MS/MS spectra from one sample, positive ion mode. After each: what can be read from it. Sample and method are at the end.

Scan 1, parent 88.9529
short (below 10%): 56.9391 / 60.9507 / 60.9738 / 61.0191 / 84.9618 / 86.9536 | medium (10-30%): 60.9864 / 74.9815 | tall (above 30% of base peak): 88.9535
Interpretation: Likely inorganic or metal-containing ion. This scan alone may not settle the call. (p = 0.78). It comes off at 635 s.

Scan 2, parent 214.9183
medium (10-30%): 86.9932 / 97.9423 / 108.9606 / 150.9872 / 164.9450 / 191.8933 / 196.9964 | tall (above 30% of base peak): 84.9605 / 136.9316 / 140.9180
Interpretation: Precursor loses C2H2O3 to 140.9180. It comes off at 644 s.

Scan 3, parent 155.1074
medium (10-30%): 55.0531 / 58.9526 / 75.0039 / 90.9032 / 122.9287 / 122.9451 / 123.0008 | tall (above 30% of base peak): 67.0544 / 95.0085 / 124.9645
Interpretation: Tentative composition C9H15O2+. Much of the strong signal is not assigned to this ion. It comes off at 643 s.

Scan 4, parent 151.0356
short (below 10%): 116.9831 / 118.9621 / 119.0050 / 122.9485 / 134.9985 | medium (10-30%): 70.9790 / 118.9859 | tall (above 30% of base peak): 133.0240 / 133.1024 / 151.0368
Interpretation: Precursor loses H2O to 133.0240. It comes off at 614 s.

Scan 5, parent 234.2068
short (below 10%): 77.0048 / 118.0859 [C5H12NO2+] / 206.8840 / 216.1991 | medium (10-30%): 56.0510 / 58.0650 [C3H8N+] / 74.0615 / 88.0735 | tall (above 30% of base peak): 186.1857 [C11H24NO+ (loss of CH4O2)] / 234.2061 [C12H28NO3+ (precursor)]
Interpretation: C12H28NO3+; most likely C12H27NO3 as [M+H]+. No structure assigned. This scan alone may not settle the call. (p = 0.76). It comes off at 624 s.

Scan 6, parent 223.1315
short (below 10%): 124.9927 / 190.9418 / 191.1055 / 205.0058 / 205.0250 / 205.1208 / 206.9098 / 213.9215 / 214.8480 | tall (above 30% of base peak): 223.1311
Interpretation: Precursor loses H2O to 205.1208, CH4O to 191.1055. It comes off at 604 s.

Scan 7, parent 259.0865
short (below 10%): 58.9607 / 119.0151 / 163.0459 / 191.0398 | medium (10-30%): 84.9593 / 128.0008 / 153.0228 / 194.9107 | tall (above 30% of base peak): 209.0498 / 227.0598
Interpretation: Likely metal adduct ion. (p = 0.77). It comes off at 636 s.

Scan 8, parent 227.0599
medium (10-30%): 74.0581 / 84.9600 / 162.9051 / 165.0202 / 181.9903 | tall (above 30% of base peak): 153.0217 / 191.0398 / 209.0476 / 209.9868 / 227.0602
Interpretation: Likely calcium adduct ion: CaC9H15O4+. (p = 0.86). It comes off at 633 s.

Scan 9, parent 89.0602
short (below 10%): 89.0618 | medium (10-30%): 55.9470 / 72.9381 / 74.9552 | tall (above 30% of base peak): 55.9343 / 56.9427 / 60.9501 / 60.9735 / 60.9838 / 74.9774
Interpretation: Tentative composition C4H9O2+. Much of the strong signal is not assigned to this ion. It comes off at 595 s.

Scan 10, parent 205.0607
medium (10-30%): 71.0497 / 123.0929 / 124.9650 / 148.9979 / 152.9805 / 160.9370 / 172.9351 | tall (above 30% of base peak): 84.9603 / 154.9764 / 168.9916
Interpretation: Ion formula C6H15NaO4P+; adduct and structure open. This ion alone may not settle the call. Much of the strong signal is not assigned to this ion. It comes off at 602 s.

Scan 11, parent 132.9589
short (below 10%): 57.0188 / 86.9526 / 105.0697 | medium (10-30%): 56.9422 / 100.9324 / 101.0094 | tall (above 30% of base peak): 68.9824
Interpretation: Likely inorganic or metal-containing ion. (p = 0.80). It comes off at 615 s.

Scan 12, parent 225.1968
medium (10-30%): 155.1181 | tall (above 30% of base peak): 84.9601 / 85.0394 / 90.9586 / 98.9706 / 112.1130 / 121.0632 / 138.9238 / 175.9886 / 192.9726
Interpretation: No confident match or formula. It comes off at 613 s.

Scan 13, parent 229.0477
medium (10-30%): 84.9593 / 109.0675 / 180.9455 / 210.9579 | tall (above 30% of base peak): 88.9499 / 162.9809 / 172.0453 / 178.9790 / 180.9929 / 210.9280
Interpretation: Likely inorganic or metal-containing ion. (p = 0.65). It comes off at 649 s.

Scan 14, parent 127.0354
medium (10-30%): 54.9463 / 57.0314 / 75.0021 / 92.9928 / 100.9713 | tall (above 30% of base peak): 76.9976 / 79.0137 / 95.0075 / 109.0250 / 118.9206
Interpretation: Likely magnesium adduct ion: MgC3H7N2O2+. (p = 0.71). It comes off at 614 s.

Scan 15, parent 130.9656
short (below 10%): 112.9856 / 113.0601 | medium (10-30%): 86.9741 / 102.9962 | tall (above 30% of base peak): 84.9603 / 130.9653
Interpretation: Precursor loses CH2O2 to 84.9603. It comes off at 654 s.

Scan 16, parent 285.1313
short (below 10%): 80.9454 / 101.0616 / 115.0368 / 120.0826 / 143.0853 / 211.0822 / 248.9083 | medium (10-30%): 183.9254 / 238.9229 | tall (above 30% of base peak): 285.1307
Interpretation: Unknown. It comes off at 600 s.

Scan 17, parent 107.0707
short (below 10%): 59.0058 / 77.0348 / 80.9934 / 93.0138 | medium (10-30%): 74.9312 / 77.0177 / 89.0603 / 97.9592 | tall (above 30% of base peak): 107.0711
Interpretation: Ion formula C4H11O3+; adduct and structure open. It comes off at 593 s.

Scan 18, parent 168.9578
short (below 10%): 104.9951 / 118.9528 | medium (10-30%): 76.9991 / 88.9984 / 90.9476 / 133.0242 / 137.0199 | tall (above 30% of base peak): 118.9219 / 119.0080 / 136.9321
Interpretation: Likely inorganic or metal-containing ion. (p = 0.80). It comes off at 600 s.

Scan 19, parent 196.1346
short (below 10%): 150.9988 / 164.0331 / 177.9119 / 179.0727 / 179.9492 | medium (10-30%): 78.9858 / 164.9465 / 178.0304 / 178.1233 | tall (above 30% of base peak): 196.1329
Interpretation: Tentative composition C11H18NO2+. It comes off at 648 s.

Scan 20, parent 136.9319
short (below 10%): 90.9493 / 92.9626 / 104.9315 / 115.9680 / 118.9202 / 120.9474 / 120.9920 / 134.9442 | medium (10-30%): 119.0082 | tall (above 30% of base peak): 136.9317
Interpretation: Likely inorganic or metal-containing ion. (p = 0.65). It comes off at 637 s.

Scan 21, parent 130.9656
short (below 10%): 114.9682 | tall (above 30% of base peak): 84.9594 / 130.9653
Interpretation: Likely inorganic or metal-containing ion. This scan alone may not settle the call. (p = 0.78). It comes off at 623 s.

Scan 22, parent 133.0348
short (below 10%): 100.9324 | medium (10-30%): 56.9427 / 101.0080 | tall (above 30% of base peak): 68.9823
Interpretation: Likely magnesium adduct ion: MgC3H9O4+. (p = 0.74). It comes off at 597 s.

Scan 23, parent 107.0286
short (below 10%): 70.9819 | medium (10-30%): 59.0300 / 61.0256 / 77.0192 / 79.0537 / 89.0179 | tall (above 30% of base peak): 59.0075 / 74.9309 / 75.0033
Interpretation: Precursor loses H2O to 89.0179. It comes off at 634 s.

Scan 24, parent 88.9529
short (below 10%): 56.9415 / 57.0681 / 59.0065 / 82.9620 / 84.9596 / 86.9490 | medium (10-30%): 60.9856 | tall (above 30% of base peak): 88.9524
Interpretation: Likely inorganic or metal-containing ion. (p = 0.80). It comes off at 603 s.

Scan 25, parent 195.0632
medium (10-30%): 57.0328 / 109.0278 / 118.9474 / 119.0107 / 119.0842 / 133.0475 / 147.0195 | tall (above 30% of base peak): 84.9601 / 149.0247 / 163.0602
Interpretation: No confident match or formula. It comes off at 603 s.

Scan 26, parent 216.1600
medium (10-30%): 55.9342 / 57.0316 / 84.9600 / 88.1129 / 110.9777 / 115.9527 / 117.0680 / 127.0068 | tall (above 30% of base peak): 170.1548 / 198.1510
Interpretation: Ion formula C11H22NO3+; adduct and structure open. It comes off at 641 s.

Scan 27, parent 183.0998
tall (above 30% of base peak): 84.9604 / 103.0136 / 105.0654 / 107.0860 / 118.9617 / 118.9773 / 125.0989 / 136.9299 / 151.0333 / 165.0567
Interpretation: Unknown. It comes off at 611 s.

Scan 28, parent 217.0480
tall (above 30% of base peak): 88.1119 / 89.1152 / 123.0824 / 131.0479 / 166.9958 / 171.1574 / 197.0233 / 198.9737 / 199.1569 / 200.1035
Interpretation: Precursor loses C3H2O3 to 131.0479. It comes off at 636 s.

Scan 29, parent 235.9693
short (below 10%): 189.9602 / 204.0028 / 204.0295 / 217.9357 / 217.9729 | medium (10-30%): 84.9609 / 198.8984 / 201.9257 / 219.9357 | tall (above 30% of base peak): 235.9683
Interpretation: Likely inorganic or metal-containing ion. (p = 0.65). It comes off at 611 s.

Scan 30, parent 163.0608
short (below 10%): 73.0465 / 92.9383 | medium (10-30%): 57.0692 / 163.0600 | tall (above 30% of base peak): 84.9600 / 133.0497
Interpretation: Tentative composition C6H11O5+. Much of the strong signal is not assigned to this ion. It comes off at 602 s.

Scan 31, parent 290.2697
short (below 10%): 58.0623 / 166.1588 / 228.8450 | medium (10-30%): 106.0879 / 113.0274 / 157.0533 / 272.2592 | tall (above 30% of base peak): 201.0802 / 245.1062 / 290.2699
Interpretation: Tentative composition C16H36NO3+. This scan alone may not settle the call. It comes off at 630 s.

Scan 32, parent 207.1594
short (below 10%): 55.0415 / 126.9660 / 133.0859 [C6H13O3+ (*CCOCCOCCO)] / 141.0109 / 205.0541 | medium (10-30%): 55.0535 [C4H7+] / 83.0862 [C6H11+] / 101.0973 | tall (above 30% of base peak): 57.0695 [C4H9+ (*CCCC)] / 89.0601 [C4H9O2+ (*CCOCCO)]
Interpretation: Likely Triethylene glycol monobutyl ether, CCCCOCCOCCOCCO (C10H22O4, [M+H]+). Likely class: Organooxygen compounds. (p = 0.89). It comes off at 628 s.
Structure candidates for C10H22O4 [M+H]+, most likely first: Triethylene glycol monobutyl ether, CCCCOCCOCCOCCO: 0.89 | something else: 0.11

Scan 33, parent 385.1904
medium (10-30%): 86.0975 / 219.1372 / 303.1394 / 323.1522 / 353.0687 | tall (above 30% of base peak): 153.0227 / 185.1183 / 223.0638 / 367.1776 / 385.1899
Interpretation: Precursor loses H2O to 367.1776. It comes off at 598 s.

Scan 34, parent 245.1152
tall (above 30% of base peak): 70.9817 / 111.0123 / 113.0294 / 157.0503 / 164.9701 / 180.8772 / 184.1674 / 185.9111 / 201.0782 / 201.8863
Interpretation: No annotation. It comes off at 631 s.

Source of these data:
Source: Mus musculus
Instrument: 6545 Q-TOF LC/MS
Study design: Bronchoalveolar lavage fluid from mice with or without induced acute respiratory distress syndrome (ARDS) was profiled by untargeted LC-MS/MS. ARDS mice received sham, LPS, or engineered extracellular vesicles (IL4 or IL10) treatments, compared with healthy controls.
Material: bronchoalveolar lavage fluid
Extract: chloroform-methanol-water (1:3:1)
Latitude and longitude as deposited: 40.00 N, 83.02 W
Treatment: ARDS, sham treatment
Health: ARDS
Title: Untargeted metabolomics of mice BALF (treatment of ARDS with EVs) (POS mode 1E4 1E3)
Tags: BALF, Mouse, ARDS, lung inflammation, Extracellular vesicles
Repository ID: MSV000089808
